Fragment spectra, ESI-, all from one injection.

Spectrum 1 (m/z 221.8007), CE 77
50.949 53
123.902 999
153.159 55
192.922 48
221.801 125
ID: Reads as inorganic or metal-containing ion. Retention time: 11.4 min.

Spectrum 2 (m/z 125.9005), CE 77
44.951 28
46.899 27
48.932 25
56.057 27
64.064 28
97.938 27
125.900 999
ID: Reads as inorganic or metal-containing ion. Retention time: 14.5 min.

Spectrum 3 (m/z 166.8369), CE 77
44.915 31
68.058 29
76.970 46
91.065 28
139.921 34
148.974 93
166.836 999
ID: Reads as inorganic or metal-containing ion. Retention time: 7.6 min.

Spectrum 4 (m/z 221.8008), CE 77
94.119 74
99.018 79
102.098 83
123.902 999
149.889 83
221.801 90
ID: Reads as inorganic or metal-containing ion. Retention time: 13.9 min.

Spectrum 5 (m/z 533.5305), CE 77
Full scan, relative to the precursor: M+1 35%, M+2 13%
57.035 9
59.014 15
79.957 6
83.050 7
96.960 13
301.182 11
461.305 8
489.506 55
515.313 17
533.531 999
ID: Tentative composition C36H69O2-. Retention time: 0.7 min.
Peaks: 57.035: C3H5O- | 59.014: C2H3O2- | 83.050: C5H7O- | 489.506: C34H65O- | 533.531: C36H69O2- (precursor)

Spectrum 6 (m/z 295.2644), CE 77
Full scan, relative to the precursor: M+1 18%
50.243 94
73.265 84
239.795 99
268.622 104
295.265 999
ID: The ion is C19H35O2-. A better scan would help confirm this. Retention time: 6.0 min.

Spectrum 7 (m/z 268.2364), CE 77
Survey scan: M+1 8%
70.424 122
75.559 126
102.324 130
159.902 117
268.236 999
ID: Tentative composition C17H31O2-. The selected precursor is its M+1 isotope peak. Retention time: 3.5 min.

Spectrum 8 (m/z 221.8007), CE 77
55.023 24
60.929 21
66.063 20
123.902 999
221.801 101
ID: Reads as inorganic or metal-containing ion. Retention time: 7.1 min.

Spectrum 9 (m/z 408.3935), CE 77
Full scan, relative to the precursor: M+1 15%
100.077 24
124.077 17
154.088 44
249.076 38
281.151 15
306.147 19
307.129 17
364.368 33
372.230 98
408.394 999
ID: The ion is C27H51O2-. The selected precursor is its M+1 isotope peak. Retention time: 0.7 min.

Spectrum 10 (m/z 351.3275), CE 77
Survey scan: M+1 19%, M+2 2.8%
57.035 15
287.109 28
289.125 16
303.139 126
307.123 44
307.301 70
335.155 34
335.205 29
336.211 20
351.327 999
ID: Formula: undetermined. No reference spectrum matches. Retention time: 0.7 min.

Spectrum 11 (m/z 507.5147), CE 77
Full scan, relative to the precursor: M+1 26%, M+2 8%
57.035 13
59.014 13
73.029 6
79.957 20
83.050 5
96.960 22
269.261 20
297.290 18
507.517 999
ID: Formula: undetermined. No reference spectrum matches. Retention time: 0.7 min.

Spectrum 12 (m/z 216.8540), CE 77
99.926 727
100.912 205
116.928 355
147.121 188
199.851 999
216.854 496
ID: Reads as inorganic or metal-containing ion. Retention time: 18.9 min.

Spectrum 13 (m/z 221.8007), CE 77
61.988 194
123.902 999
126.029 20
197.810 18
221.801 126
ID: Reads as inorganic or metal-containing ion. Retention time: 5.2 min.

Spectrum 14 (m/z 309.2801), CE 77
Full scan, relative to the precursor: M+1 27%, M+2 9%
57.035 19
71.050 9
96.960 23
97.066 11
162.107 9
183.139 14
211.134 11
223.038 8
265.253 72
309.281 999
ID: C20H37O2-; most likely C20H38O2 as [M-H]-. No structure assigned. Retention time: 0.7 min.
Peaks: 57.035: C3H5O- | 71.050: C4H7O- | 97.066: C6H9O- | 183.139: C11H19O2- | 265.253: C18H33O- | 309.281: C20H37O2- (precursor)

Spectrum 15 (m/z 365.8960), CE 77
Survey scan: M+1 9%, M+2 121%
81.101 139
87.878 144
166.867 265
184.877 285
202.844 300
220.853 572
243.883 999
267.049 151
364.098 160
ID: Reads as inorganic or metal-containing ion. Retention time: 7.5 min.

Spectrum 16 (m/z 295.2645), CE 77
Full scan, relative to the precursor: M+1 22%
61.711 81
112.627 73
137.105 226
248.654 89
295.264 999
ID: The ion is C19H35O2-. A better scan would help confirm this. Retention time: 5.1 min.

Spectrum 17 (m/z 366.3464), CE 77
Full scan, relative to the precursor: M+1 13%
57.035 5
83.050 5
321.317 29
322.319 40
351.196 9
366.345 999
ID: Tentative composition C24H45O2-. The selected precursor is its M+1 isotope peak. Retention time: 0.7 min.

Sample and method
Source: Escherichia coli
MS platform: Thermo Orbitrap Exploris 240
Run details: time: 4 h; material: bacterial cell pellet; strain: clinical isolate; dose: 4x MIC
Study: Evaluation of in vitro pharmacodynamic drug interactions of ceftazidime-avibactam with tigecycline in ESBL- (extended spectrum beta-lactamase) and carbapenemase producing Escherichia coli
